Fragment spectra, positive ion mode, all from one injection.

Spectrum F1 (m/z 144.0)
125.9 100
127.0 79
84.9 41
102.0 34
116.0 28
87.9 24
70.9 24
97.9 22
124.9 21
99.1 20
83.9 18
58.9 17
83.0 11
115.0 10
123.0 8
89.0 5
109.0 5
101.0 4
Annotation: Likely inorganic or metal-containing ion. Observed at 4.5 min.

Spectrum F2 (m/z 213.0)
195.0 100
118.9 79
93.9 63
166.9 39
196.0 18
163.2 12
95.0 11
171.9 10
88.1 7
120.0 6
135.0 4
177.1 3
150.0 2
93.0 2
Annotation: Likely inorganic or metal-containing ion. Observed at 8.5 min.

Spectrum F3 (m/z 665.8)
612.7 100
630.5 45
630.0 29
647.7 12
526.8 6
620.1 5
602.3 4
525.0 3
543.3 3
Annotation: Likely inorganic or metal-containing ion. Observed at 1.6 min.

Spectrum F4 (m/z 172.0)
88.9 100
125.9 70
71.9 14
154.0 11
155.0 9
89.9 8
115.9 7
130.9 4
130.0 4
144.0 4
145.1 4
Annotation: Likely inorganic or metal-containing ion. Observed at 5.0 min.

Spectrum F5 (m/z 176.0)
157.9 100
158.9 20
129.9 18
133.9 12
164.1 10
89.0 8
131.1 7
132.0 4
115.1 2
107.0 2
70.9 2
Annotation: Likely inorganic or metal-containing ion. Observed at 3.9 min.

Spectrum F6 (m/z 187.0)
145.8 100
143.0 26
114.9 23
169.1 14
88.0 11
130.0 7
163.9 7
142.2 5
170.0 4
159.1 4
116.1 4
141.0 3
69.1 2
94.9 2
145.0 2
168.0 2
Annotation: Likely inorganic or metal-containing ion. Observed at 6.8 min.

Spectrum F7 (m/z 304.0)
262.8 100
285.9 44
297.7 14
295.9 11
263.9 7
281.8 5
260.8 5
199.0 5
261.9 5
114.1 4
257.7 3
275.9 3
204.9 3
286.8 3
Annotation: Likely inorganic or metal-containing ion. Observed at 6.1 min.

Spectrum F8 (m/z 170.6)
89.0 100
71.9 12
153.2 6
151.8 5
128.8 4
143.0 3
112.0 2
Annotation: Likely inorganic or metal-containing ion. Observed at 7.7 min.

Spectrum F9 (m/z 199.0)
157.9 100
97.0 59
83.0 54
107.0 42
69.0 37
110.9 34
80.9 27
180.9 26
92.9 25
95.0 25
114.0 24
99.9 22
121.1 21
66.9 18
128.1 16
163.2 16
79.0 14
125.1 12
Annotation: Likely inorganic or metal-containing ion. Observed at 2.8 min.

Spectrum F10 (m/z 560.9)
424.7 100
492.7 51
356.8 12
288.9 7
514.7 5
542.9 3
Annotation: Likely inorganic or metal-containing ion. Observed at 1.4 min.

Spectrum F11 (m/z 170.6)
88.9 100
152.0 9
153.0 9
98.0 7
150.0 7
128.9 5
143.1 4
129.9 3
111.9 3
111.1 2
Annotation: Likely inorganic or metal-containing ion. Observed at 6.3 min.

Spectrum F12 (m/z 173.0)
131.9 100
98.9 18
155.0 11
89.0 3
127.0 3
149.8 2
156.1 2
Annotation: Likely inorganic or metal-containing ion. Observed at 4.7 min.

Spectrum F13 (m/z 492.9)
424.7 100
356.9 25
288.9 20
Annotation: Likely inorganic or metal-containing ion. Observed at 1.4 min.

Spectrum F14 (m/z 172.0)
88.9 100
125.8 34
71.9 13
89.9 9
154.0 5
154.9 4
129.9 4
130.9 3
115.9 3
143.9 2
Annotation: Likely inorganic or metal-containing ion. Observed at 6.5 min.

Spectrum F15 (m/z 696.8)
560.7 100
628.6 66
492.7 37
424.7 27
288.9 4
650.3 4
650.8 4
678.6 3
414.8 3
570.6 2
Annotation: Likely inorganic or metal-containing ion. Observed at 1.4 min.

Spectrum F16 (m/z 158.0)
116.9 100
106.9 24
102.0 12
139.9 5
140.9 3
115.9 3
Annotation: Likely inorganic or metal-containing ion. Observed at 3.0 min.

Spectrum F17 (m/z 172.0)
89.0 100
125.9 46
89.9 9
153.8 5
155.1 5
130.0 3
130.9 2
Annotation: Likely inorganic or metal-containing ion. Observed at 4.1 min.

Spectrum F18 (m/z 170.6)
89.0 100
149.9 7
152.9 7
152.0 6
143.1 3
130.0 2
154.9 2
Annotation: Likely inorganic or metal-containing ion. Observed at 8.5 min.

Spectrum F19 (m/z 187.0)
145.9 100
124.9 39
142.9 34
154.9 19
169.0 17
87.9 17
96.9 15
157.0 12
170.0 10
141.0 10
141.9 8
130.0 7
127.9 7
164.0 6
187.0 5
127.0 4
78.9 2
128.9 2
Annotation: Likely inorganic or metal-containing ion. Observed at 4.9 min.

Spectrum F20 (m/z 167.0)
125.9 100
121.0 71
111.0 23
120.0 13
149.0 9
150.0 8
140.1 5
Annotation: Likely inorganic or metal-containing ion. Observed at 3.2 min.

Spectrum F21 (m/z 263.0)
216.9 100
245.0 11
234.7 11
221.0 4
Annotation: Likely inorganic or metal-containing ion. Observed at 6.5 min.

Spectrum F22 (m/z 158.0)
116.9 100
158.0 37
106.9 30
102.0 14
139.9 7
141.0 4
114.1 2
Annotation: Likely inorganic or metal-containing ion. Observed at 4.9 min.

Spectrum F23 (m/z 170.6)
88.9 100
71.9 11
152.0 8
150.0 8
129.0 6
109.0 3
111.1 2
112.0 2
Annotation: Likely inorganic or metal-containing ion. Observed at 7.4 min.

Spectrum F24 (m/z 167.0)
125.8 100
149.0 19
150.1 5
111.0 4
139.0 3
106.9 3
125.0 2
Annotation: Likely inorganic or metal-containing ion. Observed at 1.8 min.

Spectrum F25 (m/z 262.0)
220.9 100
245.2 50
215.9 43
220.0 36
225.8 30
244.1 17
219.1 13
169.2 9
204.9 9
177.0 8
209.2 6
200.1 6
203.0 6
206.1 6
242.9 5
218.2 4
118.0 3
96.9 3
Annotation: Likely inorganic or metal-containing ion. Observed at 4.6 min.

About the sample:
Source given for the study: sea water
Mass spectrometer: TSQ Vantage (Thermo Scientific)
Material: surface seawater
Method: reverse phase LC, TSQ Vantage SRM, ESI
Setting: coastal bay, surface water
Study: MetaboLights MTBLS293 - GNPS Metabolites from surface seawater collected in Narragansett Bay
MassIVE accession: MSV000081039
